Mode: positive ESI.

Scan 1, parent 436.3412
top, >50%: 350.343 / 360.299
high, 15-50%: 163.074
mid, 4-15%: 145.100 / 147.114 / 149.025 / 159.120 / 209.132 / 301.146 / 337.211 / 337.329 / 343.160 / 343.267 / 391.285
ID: Ion formula probably C26H46NO4+. RT 3.7 min.

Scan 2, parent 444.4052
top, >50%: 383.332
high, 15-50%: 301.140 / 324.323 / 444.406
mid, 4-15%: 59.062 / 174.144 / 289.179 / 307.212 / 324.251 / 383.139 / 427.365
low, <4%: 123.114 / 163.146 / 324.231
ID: Ion formula probably C26H54NO4+. A better scan would help confirm this. Much of the strong signal is not assigned to this ion. RT 4.4 min.

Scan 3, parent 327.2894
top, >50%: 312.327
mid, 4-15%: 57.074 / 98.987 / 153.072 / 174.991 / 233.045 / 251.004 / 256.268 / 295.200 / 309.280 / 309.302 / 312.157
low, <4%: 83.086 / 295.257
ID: Ion formula probably C20H39O3+. Much of the strong signal is not assigned to this ion. RT 3.7 min.

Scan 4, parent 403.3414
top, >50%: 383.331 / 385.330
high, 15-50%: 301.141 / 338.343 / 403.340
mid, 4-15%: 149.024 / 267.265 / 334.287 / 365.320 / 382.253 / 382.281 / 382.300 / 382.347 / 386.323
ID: Ion formula C23H47O5+; adduct and structure open. A better scan would help confirm this. Much of the strong signal is not assigned to this ion. RT 3.4 min.

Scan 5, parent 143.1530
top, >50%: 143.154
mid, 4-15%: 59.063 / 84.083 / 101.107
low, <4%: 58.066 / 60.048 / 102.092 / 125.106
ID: C8H19N2+; most likely C8H18N2 as [M+H]+. No structure assigned. RT 3.6 min.

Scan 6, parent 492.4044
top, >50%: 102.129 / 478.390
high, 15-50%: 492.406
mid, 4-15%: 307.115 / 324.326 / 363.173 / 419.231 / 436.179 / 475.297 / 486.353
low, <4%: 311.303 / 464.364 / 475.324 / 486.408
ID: Ion formula probably C30H54NO4+. A better scan would help confirm this. RT 3.8 min.
Peak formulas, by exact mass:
m/z 324.326 C21H42NO+
m/z 478.390 C29H52NO4+ (CH2 lost)
m/z 492.406 C30H54NO4+ (precursor)

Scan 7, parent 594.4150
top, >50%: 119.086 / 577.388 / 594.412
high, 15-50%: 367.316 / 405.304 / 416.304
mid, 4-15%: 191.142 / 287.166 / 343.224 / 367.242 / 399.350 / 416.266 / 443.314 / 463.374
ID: Mass differences fit NH3 to 577.388. Fragments with one fitting formula: 119.086 C9H11+. No confident formula. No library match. RT 4.3 min.

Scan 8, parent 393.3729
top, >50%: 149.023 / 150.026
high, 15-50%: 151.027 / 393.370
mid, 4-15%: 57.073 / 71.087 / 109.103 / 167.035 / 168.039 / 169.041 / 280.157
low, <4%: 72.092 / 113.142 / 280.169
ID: Ion formula probably C26H49O2+. Another ion of the same compound would help confirm this. Much of the strong signal is not assigned to this ion. RT 4.6 min.

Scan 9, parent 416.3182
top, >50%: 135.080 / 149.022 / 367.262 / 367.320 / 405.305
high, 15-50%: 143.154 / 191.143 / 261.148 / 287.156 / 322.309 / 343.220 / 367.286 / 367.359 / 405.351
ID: Ion formula probably C26H42NO3+. A better scan would help confirm this. RT 4.3 min.

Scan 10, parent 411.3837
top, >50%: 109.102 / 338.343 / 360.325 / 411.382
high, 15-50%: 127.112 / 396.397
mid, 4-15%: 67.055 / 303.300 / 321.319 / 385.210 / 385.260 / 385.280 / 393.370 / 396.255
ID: Ion formula C26H51O3+; adduct and structure open. A better scan would help confirm this. Much of the strong signal is not assigned to this ion. RT 4.5 min.

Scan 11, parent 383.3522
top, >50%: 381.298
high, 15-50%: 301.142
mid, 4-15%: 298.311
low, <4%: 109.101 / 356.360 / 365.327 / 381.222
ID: Ion formula probably C24H47O3+. Another ion of the same compound would help confirm this. Much of the strong signal is not assigned to this ion. RT 3.6 min.

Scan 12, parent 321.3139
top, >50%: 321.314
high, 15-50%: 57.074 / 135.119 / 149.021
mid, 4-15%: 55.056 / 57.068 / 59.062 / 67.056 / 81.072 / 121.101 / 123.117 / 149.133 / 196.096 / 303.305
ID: Ion formula C22H41O+; adduct and structure open. A better scan would help confirm this. RT 4.5 min.

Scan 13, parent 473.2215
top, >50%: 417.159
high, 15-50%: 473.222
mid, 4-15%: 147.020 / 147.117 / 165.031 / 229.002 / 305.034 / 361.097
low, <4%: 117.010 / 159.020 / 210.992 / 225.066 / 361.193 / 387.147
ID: Mass differences fit C4H8 to 417.159. Formula candidates: C23H39O6P2+ (score 0.31, explains 97%). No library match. RT 4.5 min.

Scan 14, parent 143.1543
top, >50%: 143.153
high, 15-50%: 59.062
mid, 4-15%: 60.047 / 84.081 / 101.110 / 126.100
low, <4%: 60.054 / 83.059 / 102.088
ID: Ion formula probably C8H19N2+. Another ion of the same compound would help confirm this. RT 4.3 min.

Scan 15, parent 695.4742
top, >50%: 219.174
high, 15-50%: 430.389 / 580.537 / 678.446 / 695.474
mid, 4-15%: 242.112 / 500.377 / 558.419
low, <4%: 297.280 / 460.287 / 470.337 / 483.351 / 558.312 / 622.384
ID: Ion formula probably C40H63N4O6+. RT 4.0 min.
Peak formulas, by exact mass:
m/z 219.174 C15H23O+
m/z 242.112 C10H16N3O4+
m/z 430.389 C25H52NO4+
m/z 558.419 C37H54N2O2+•
m/z 678.446 C40H60N3O6+ (NH3 lost)
m/z 695.474 C40H63N4O6+ (precursor)

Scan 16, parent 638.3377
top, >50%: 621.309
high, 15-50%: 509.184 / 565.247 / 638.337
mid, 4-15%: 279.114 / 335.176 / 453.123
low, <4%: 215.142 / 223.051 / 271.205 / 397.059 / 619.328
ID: Ion formula probably C33H54NO7P2+. RT 4.6 min.
Peak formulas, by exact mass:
m/z 279.114 C15H20O3P+
m/z 453.123 C21H27O7P2+
m/z 509.184 C25H35O7P2+
m/z 565.247 C29H43O7P2+ (C4H11N lost)
m/z 621.309 C33H51O7P2+ (NH3 lost)
m/z 638.337 C33H54NO7P2+ (precursor)
Ranked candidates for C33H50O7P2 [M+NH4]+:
0.39 CC(C)(C)c1ccc(OP2OCC3(CO2)COP(=O)(Oc2ccc(C(C)(C)C)cc2C(C)(C)C)OC3)c(C(C)(C)C)c1
0.61 none of these

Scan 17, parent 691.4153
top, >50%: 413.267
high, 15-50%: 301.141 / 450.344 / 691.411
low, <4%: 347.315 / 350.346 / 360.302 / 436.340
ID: Ion formula probably C40H60NaO8+. A better scan would help confirm this. RT 3.8 min.
Peak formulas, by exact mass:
m/z 450.344 C29H47NaO2+•
m/z 691.411 C40H60NaO8+ (precursor)

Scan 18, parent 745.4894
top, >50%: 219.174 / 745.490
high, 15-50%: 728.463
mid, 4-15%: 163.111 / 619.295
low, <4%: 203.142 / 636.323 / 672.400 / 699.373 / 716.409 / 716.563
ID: [M+NH4]+ of C44H61N3O6; best candidate, uncertain: CC(C)(C)c1cc(Cn2c(=O)n(Cc3cc(C(C)(C)C)c(O)c(C(C)(C)C)c3)c(=O)n(Cc3cc(C(C)(C)C)c(O)c(C(C)(C)C)c3)c2=O)ccc1O. RT 4.1 min.
Peak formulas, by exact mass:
m/z 163.111 C11H15O+
m/z 219.174 C15H23O+
m/z 728.463 C44H62N3O6+ (NH3 lost)
m/z 745.490 C44H65N4O6+ (precursor)
Ranked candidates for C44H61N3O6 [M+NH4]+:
0.66 CC(C)(C)c1cc(Cn2c(=O)n(Cc3cc(C(C)(C)C)c(O)c(C(C)(C)C)c3)c(=O)n(Cc3cc(C(C)(C)C)c(O)c(C(C)(C)C)c3)c2=O)ccc1O
0.34 none of these

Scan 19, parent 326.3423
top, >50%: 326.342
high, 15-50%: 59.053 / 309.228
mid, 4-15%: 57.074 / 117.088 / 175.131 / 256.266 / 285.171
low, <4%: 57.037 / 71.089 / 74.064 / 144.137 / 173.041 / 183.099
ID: Ion formula C21H44NO+; adduct and structure open. RT 4.0 min.

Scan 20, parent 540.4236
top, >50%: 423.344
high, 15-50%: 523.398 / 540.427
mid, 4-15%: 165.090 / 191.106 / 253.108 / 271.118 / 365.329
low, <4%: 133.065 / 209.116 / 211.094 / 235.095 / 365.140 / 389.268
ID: Mass differences fit NH3 to 523.398. Formula candidates: C31H58NO6+ (score 0.76, explains 84%). If C31H58NO6+: fragments: 523.398 C31H55O6+, 423.344 C26H47O4+, 271.118 C13H19O6+, 253.108 C13H17O5+, 191.106 C12H15O2+, 165.090 C10H13O2+. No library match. RT 3.6 min.

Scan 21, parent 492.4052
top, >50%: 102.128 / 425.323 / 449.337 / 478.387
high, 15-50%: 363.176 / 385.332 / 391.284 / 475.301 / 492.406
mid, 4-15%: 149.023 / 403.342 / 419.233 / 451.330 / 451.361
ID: Ion formula probably C30H54NO4+. The call may need more than this one scan. RT 3.5 min.
Peak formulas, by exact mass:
m/z 149.023 C8H5O3+
m/z 385.332 C23H45O4+
m/z 391.284 C24H39O4+
m/z 403.342 C26H45NO2+•
m/z 478.387 C29H52NO4+ (CH2 lost)
m/z 492.406 C30H54NO4+ (precursor)

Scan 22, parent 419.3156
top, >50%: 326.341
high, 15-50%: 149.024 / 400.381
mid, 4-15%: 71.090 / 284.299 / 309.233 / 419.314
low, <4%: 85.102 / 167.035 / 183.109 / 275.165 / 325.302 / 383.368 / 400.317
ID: Ion formula C26H43O4+; adduct and structure open. Much of the strong signal is not assigned to this ion. RT 4.3 min.

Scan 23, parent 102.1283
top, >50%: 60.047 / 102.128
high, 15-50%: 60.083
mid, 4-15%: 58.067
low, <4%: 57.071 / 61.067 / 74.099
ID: Ion formula probably C6H16N+. RT 4.3 min.

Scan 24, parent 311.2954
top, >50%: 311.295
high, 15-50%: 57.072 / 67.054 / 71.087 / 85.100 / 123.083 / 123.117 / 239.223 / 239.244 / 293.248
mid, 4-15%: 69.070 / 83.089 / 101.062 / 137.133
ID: Ion formula C20H39O2+; adduct and structure open. A better scan would help confirm this. RT 3.8 min.

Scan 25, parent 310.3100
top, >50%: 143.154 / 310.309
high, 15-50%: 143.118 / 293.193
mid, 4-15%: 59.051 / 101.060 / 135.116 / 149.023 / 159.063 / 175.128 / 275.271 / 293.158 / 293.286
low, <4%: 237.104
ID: Ion formula probably C20H40NO+. The call may need more than this one scan. Much of the strong signal is not assigned to this ion. RT 3.6 min.

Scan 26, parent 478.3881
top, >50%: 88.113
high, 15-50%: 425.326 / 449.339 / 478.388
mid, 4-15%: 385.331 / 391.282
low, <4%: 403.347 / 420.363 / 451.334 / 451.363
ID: Ion formula probably C29H52NO4+. A better scan would help confirm this. RT 3.4 min.

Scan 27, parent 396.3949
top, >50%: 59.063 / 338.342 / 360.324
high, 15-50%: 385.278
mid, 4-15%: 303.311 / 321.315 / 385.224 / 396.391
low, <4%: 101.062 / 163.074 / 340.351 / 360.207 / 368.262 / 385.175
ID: Ion formula probably C24H50N3O+. Another ion of the same compound would help confirm this. Much of the strong signal is not assigned to this ion. RT 4.5 min.

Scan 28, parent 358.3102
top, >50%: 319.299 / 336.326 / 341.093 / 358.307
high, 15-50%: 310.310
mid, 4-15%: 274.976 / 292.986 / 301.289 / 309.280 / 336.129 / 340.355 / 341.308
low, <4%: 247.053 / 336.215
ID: Ion formula probably C22H41NNaO+. Another ion of the same compound would help confirm this. RT 3.8 min.

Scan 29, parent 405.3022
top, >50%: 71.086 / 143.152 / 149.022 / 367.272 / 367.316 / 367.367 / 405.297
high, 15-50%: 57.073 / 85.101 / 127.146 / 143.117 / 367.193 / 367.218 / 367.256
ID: Ion formula probably C25H41O4+. A better scan would help confirm this. Much of the strong signal is not assigned to this ion. RT 4.3 min.

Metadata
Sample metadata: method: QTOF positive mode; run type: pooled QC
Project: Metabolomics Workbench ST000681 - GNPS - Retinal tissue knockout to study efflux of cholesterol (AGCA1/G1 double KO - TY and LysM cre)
